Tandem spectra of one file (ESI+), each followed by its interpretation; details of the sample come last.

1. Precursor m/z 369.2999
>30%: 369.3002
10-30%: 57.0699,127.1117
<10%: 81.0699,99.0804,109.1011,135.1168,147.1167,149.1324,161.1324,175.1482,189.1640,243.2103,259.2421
Best ion formula, uncertain: C22H41O4+. The spectrum may be mixed. It comes off at 7.1 min. Energy setting: 23.
Peak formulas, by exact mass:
- m/z 57.0699 C4H9+
- m/z 81.0699 C6H9+
- m/z 99.0804 C6H11O+
- m/z 109.1011 C8H13+
- m/z 127.1117 C8H15O+
- m/z 135.1168 C10H15+
- m/z 147.1167 C11H15+
- m/z 149.1324 C11H17+
- m/z 161.1324 C12H17+
- m/z 175.1482 C13H19+
- m/z 189.1640 C14H21+
- m/z 259.2421 C19H31+
- m/z 369.3002 C22H41O4+ (precursor)

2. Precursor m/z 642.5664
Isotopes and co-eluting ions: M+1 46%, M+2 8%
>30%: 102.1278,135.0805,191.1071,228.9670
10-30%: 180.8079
Best ion formula, uncertain: C38H76NO6+. This scan alone may not settle the call. Estimated probability 0.72. It comes off at 7.2 min. Energy setting: 23.
Peak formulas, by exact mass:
- m/z 102.1278 C6H16N+
- m/z 135.0805 C9H11O+
- m/z 191.1071 C12H15O2+

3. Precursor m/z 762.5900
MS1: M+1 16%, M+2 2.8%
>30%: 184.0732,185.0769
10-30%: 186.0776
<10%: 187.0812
Likely the lipid PC 34:1 (C42H82NO8P, [M+H]+). The selected precursor is its M+2 isotope peak. Estimated probability 0.74. It comes off at 7.5 min. Energy setting: 23.

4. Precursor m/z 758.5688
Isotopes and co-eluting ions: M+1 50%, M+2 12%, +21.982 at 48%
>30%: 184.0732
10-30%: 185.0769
A weak lead: PC 34:2, C42H80NO8P, [M+H]+. Estimated probability 0.55. It comes off at 7.1 min. Energy setting: 23.
Peak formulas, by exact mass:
- m/z 184.0732 C5H15NO4P+

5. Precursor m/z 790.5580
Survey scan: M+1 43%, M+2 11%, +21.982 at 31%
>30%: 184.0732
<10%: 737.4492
Likely the lipid PC 34:2;O2 (C42H80NO10P, [M+H]+). Estimated probability 0.81. It comes off at 7.3 min. Energy setting: 23.
Peak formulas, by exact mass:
- m/z 184.0732 C5H15NO4P+

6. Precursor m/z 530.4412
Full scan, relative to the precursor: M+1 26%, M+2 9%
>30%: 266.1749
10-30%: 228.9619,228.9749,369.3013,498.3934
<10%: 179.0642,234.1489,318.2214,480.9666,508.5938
Best ion formula, uncertain: C30H60NO6+. Estimated probability 0.73. It comes off at 7.1 min. Energy setting: 23.
Peak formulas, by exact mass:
- m/z 234.1489 C14H20NO2+
- m/z 266.1749 C15H24NO3+

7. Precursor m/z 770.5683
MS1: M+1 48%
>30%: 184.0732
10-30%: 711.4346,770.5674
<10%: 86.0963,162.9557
Best ion formula, uncertain: C43H81NO8P+. Estimated probability 0.81. It comes off at 7.1 min. Energy setting: 23.
Peak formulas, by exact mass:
- m/z 184.0732 C5H15NO4P+
- m/z 770.5674 C43H81NO8P+ (precursor)

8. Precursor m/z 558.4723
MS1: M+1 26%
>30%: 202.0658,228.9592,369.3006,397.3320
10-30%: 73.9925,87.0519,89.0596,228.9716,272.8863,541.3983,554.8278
Best ion formula, uncertain: C32H64NO6+. It comes off at 7.2 min. Energy setting: 23.

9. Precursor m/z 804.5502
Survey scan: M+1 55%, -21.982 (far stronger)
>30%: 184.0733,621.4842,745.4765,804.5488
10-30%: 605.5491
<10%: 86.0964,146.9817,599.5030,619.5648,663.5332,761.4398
C44H80NNaO8P+; most likely C44H80NO8P as [M+Na]+. No structure assigned. Class: Glycerophospholipids. Estimated probability 0.72. It comes off at 7.4 min. Energy setting: 23.
Peak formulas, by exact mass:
- m/z 86.0964 C5H12N+
- m/z 146.9817 C2H5NaO4P+
- m/z 599.5030 C39H67O4+
- m/z 745.4765 C41H71NaO8P+ (C3H9N lost)
- m/z 804.5488 C44H80NNaO8P+ (precursor)

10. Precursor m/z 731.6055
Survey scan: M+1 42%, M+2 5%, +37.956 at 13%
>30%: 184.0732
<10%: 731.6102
Composition C41H84N2O6P+; not identified further. Class: Sphingolipids. This scan alone may not settle the call. Estimated probability 0.98. It comes off at 7.4 min. Energy setting: 23.
Peak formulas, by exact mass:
- m/z 184.0732 C5H15NO4P+
- m/z 731.6102 C41H84N2O6P+ (precursor)

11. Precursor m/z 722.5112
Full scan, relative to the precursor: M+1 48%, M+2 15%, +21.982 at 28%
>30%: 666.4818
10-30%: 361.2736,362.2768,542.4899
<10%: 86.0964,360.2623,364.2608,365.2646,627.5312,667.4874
Composition C41H73NO7P+; not identified further. This scan alone may not settle the call. It comes off at 7.2 min. Energy setting: 23.

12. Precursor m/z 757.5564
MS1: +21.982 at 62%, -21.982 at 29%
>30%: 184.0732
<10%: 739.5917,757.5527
Best ion formula, uncertain: C42H79NO8P+. It comes off at 7.3 min. Energy setting: 23.

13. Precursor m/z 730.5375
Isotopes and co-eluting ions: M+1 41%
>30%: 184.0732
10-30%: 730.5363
C40H77NO8P+; most likely C40H76NO8P as [M+H]+. No structure assigned. Class: Glycerophospholipids. Estimated probability 0.90. It comes off at 7.2 min. Energy setting: 23.
Peak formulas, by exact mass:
- m/z 184.0732 C5H15NO4P+
- m/z 730.5363 C40H77NO8P+ (precursor)

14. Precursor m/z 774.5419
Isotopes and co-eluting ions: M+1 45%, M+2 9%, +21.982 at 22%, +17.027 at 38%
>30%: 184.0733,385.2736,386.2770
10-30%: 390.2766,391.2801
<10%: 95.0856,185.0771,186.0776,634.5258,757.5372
Composition C45H77NO7P+; not identified further. Class: Glycerophospholipids. Estimated probability 1.00. It comes off at 7.5 min. Energy setting: 23.
Peak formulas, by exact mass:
- m/z 184.0733 C5H15NO4P+
- m/z 385.2736 C25H37O3+
- m/z 390.2766 C20H41NO4P+

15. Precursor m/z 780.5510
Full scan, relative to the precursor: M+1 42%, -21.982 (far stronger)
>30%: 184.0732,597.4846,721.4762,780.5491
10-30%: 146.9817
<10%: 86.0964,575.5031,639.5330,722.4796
Best ion formula, uncertain: C42H80NNaO8P+. Class: Glycerophospholipids. Estimated probability 0.64. It comes off at 7.4 min. Energy setting: 23.
Peak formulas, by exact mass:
- m/z 86.0964 C5H12N+
- m/z 146.9817 C2H5NaO4P+
- m/z 575.5031 C37H67O4+
- m/z 721.4762 C39H71NaO8P+ (C3H9N lost)
- m/z 780.5491 C42H80NNaO8P+ (precursor)

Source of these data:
Source: Homo sapiens
Mass spectrometer: Thermo Orbitrap Exploris 240
This injection: time: 24 hours post infection; material: cultured fibroblast cells; strain: HFF-hTERT fibroblasts; treatment: mock infection; sample source: Primary human fibroblast cells (HFF); infection status: Uninfected
Study: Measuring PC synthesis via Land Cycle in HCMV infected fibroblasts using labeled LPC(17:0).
